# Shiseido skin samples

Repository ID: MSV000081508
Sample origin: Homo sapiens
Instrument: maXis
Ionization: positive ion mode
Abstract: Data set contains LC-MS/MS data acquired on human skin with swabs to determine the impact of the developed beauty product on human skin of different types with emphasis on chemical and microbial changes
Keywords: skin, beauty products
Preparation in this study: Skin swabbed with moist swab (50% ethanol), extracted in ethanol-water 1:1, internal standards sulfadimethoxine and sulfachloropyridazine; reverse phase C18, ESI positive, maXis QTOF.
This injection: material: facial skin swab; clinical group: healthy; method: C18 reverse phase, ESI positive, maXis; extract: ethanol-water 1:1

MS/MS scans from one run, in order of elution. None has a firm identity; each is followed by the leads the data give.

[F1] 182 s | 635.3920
89.0595 4 C4H9O2+
90.0616 3
107.0725 2
133.0867 40 C6H13O3+
134.0888 2
175.0944 3
177.1125 16 C8H17O4+
177.2199 2
178.1174 3
219.1275 4
221.1394 11 C10H21O5+
227.0303 2
239.1510 4 C10H23O6+
249.1440 3
265.1672 4 C12H25O6+
265.2264 5
283.1709 2 C19H23O2+
309.1916 5 C14H29O7+
313.1612 2
327.2029 5 C14H31O8+
353.2219 2
371.2358 4
397.2425 4 C18H37O9+
422.8502 3
441.2630 4
473.1063 2
503.3052 2 C22H47O12+
519.7686 3
529.4313 2
547.3349 8 C24H51O13+ loss of C4H8O2
588.9749 3
591.3657 5 C26H55O14+ loss of C2H4O
619.7866 2
632.6035 2
633.3466 3
635.3845 100 C28H59O15+ precursor
Annotation?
[M+H]+ of C28H58O15, probably HO-PEG14-OH, OCCOCCOCCOCCOCCOCCOCCOCCOCCOCCOCCOCCOCCOCCO. This scan alone may not settle the call.
Possible structures for C28H58O15 [M+H]+ (probability): HO-PEG14-OH, OCCOCCOCCOCCOCCOCCOCCOCCOCCOCCOCCOCCOCCOCCO (0.72); something else (0.28)

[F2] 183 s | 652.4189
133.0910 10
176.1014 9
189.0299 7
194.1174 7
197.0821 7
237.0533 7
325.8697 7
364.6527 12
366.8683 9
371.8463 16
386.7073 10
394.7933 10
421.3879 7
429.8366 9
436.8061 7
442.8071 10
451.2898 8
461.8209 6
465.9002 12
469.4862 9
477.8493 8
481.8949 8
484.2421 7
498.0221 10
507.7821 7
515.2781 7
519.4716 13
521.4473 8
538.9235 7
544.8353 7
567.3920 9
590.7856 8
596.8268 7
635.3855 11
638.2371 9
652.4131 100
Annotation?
Best ion formula, uncertain: C28H62NO15+. This scan alone may not settle the call.

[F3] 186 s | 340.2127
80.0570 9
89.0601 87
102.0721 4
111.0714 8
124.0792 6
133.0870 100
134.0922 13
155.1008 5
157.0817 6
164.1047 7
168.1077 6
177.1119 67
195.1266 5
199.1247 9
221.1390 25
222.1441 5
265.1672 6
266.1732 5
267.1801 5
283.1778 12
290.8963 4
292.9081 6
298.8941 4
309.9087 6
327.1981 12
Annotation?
Tentative formulas, best first: C18H30NO5+, score 0.58. By mass alone: 89.0601 C4H9O2+. Often a marker: 89.0601 (polyethylene glycol unit); isomers are possible.

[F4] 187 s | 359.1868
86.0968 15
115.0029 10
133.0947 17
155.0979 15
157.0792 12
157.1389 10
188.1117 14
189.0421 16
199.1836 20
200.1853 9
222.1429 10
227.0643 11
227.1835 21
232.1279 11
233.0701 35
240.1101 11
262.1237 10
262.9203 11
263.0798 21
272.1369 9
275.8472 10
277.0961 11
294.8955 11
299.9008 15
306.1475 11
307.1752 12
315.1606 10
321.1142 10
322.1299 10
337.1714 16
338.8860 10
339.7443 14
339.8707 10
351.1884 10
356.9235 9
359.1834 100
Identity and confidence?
By mass alone: 115.0029 C4H3O4+, 86.0968 C5H12N+. Often a marker: 86.0968 (leucine or isoleucine immonium); isomers are possible.

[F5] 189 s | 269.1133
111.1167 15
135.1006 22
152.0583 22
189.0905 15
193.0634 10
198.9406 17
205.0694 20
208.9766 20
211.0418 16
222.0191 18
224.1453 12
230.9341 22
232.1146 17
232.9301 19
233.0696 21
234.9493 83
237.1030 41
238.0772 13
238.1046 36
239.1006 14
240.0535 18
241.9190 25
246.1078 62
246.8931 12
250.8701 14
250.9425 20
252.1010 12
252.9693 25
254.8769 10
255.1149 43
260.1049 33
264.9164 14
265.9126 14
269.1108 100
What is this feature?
Precursor loses CH2O to 239.1006. By mass alone: 135.1006 C6H15O3+, 111.1167 C8H15+.

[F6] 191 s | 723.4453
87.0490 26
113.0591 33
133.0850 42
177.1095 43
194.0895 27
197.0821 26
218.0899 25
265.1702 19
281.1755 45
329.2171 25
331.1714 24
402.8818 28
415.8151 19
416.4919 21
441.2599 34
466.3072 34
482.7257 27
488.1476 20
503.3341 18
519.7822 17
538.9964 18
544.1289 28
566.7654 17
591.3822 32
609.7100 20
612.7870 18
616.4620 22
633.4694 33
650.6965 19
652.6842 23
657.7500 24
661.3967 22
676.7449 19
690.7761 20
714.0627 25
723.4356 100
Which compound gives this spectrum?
Best ion formula, uncertain: C32H67O17+. This scan alone may not settle the call. Much of the strong signal is not assigned to this ion.

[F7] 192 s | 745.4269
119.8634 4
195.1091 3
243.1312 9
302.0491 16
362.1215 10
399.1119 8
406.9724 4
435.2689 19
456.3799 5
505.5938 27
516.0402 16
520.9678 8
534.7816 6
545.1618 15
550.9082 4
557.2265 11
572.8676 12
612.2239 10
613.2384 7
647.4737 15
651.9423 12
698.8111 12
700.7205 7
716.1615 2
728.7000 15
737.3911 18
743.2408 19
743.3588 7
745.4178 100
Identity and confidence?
Best ion formula, uncertain: C32H66NaO17+. This ion alone may not settle the call. Much of the strong signal is not assigned to this ion.

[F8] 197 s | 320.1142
180.0973 5
276.1207 100 C13H19NNaO4+ loss of CO2
277.1258 13
298.1267 5
Best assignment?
Best ion formula, uncertain: C14H19NNaO6+.

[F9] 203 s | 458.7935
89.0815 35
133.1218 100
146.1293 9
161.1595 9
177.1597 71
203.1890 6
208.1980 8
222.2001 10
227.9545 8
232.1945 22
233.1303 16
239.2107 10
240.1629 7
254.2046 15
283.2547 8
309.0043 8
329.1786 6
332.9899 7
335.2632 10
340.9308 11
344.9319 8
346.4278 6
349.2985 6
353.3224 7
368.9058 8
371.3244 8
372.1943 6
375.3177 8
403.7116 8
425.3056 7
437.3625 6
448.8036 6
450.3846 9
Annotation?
By mass alone: 146.1293 C6H16N3O+, 133.1218 C7H17O2+.

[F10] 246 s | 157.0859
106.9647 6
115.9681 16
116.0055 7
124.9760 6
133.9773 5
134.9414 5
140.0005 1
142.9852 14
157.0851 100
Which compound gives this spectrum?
Reads as inorganic or metal-containing ion.

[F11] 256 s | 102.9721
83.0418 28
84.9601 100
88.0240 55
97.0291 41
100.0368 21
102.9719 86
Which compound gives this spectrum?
Reads as inorganic or metal-containing ion. This scan alone may not settle the call.

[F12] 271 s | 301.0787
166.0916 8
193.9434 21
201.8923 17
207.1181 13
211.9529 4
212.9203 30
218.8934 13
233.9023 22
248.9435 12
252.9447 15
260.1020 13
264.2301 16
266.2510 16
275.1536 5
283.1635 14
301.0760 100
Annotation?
Best ion formula, uncertain: C18H15NaOP+. This ion alone may not settle the call. Much of the strong signal is not assigned to this ion.

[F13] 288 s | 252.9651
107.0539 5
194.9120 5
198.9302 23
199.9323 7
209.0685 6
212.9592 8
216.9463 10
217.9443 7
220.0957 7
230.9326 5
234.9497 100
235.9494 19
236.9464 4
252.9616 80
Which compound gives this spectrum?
Reads as inorganic or metal-containing ion.

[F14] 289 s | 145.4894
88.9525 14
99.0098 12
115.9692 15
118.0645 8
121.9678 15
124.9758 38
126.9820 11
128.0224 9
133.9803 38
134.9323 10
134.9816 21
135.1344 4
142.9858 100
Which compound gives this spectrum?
Reads as inorganic or metal-containing ion.

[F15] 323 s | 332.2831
105.0321 8 C7H5O+
122.1020 5
139.0483 5
149.0412 6
149.0594 36
150.0691 5
150.1124 5 C6H16NO3+
151.9826 5
226.2171 100 C14H28NO+
227.2192 15
295.9166 7
332.2795 43 C18H38NO4+ precursor
Best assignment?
Tentatively N-[2-[2-(2-hydroxyethoxy)ethoxy]ethyl]dodecanamide, CCCCCCCCCCCC(=O)NCCOCCOCCO or a related isomer (C18H37NO4, [M+H]+). This scan alone may not settle the call.
Possible structures for C18H37NO4 [M+H]+ (probability): N-[2-[2-(2-hydroxyethoxy)ethoxy]ethyl]dodecanamide, CCCCCCCCCCCC(=O)NCCOCCOCCO (0.63); something else (0.37)

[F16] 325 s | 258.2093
76.0407 100 C2H6NO2+
77.0415 7
95.0879 9
109.1013 11 C8H13+
183.1749 52 C12H23O+ loss of C2H5NO2
184.1787 4
240.1935 6 C14H26NO2+ loss of H2O
258.2080 36 C14H28NO3+ precursor
Identity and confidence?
Likely N-Lauroylglycine, CCCCCCCCCCCC(=O)NCC(=O)O or a close isomer (C14H27NO3, [M+H]+). Class: Carboxylic acids and derivatives.
Possible structures for C14H27NO3 [M+H]+ (probability): N-Lauroylglycine, CCCCCCCCCCCC(=O)NCC(=O)O (0.89); something else (0.11)
